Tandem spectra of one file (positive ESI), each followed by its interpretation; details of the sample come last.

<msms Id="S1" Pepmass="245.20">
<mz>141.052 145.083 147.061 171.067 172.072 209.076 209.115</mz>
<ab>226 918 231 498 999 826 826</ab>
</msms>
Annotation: Reads as inorganic or metal-containing ion. This scan alone may not settle the call. (p = 0.78). Elutes at 6.4 min.

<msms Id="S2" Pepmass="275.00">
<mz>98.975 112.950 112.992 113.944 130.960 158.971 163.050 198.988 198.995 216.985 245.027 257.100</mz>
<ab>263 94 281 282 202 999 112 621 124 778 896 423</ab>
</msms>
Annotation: Reads as inorganic or metal-containing ion. This scan alone may not settle the call. (p = 0.78) The spectrum may be mixed. Elutes at 6.4 min.

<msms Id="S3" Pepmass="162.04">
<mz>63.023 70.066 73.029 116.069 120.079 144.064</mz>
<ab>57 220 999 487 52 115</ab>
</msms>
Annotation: No confident match or formula. Elutes at 6.4 min.

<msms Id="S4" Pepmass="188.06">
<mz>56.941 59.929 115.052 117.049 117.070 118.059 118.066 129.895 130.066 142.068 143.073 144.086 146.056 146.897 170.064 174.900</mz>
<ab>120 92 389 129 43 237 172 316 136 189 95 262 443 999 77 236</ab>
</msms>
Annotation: Reads as inorganic or metal-containing ion. This scan alone may not settle the call. (p = 0.78). Elutes at 6.4 min.

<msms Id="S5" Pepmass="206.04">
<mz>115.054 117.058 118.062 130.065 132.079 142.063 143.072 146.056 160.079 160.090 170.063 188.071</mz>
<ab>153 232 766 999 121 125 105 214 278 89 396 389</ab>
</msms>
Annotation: Small ions: 130.065 C9H8N+, 115.054 C9H7+. Possible markers: 130.065 (indole methylene). Elutes at 6.4 min.

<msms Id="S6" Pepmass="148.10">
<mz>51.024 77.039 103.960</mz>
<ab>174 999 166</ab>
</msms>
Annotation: Reads as inorganic or metal-containing ion. This scan alone may not settle the call. (p = 0.78). Elutes at 6.4 min.

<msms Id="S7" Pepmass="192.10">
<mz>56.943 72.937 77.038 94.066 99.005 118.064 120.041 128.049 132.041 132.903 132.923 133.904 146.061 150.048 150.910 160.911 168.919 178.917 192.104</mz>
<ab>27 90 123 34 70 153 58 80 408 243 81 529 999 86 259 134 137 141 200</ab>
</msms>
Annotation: Small ions: 77.038 C6H5+. Elutes at 6.4 min.

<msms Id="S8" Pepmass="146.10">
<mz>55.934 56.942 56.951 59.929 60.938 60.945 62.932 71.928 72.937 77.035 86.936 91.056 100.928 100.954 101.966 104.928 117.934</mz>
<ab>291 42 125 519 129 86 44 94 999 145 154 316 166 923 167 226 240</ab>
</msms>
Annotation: Reads as inorganic or metal-containing ion. (p = 0.80). Elutes at 6.5 min.

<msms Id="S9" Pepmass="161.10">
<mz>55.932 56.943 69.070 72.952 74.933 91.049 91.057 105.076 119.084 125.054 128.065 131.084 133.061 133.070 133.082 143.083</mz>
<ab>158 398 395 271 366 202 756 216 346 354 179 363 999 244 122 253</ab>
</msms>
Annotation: Reads as inorganic or metal-containing ion. This scan alone may not settle the call. (p = 0.78). Elutes at 6.5 min.

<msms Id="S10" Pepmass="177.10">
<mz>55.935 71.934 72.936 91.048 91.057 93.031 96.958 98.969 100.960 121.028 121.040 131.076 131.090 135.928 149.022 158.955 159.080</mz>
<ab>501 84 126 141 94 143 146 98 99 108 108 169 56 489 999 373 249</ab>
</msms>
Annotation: Reads as inorganic or metal-containing ion. This scan alone may not settle the call. (p = 0.78). Elutes at 6.5 min.

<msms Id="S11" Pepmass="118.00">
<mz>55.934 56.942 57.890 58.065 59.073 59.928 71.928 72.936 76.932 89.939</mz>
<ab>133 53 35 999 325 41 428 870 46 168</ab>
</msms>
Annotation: Reads as inorganic or metal-containing ion. (p = 0.80). Elutes at 6.5 min.

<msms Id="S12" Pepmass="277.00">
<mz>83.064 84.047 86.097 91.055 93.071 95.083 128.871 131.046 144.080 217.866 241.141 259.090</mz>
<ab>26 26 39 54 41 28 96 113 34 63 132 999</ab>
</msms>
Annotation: Reads as inorganic or metal-containing ion. This scan alone may not settle the call. (p = 0.78). Elutes at 6.5 min.

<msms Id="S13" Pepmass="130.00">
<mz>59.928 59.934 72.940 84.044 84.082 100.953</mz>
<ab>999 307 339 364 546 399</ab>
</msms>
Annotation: Reads as inorganic or metal-containing ion. This scan alone may not settle the call. (p = 0.78). Elutes at 6.5 min.

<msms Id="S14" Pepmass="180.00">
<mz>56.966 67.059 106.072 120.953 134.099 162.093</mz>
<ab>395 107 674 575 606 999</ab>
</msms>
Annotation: Reads as inorganic or metal-containing ion. This scan alone may not settle the call. (p = 0.78). Elutes at 6.5 min.

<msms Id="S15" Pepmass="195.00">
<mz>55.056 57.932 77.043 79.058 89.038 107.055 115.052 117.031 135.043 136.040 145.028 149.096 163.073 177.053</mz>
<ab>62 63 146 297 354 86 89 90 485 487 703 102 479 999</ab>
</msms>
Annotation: No confident match or formula. The spectrum may be mixed. Elutes at 6.5 min.

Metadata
Source: Mus musculus
Mass spectrometer: ABI Sciex 5600 TripleTOF
Run details: material: serum; genotype: wild type; treatment: none (chow diet); chromatography: Reversed phase; ACQUITY UPLC BEH C18 (100 x 2.1mm,1.7um)
Title: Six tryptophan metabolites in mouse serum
